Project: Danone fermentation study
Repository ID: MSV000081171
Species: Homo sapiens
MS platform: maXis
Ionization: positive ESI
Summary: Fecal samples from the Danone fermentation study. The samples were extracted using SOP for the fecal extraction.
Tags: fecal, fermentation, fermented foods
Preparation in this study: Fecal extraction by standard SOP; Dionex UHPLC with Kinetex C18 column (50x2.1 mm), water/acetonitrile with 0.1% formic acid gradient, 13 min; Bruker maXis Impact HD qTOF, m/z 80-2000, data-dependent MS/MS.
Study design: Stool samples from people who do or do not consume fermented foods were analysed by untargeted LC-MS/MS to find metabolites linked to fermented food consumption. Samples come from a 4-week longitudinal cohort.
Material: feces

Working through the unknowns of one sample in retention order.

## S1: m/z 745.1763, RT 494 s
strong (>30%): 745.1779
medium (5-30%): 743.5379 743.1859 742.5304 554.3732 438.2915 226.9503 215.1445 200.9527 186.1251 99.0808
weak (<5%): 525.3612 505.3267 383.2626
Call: Small ions: 99.0808 C6H11O+.

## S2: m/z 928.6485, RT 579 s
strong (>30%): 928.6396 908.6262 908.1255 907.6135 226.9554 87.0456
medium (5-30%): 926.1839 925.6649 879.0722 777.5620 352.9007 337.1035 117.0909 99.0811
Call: Small ions: 117.0909 C6H13O2+, 99.0811 C6H11O+.

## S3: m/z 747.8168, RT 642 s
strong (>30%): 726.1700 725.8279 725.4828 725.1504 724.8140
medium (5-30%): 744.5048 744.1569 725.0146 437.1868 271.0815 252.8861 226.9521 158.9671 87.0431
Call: Small ions: 87.0431 C4H7O2+.

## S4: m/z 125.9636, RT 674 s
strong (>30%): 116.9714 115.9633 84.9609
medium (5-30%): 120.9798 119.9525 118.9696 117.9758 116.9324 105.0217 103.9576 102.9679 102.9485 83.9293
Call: Reads as inorganic or metal-containing ion.
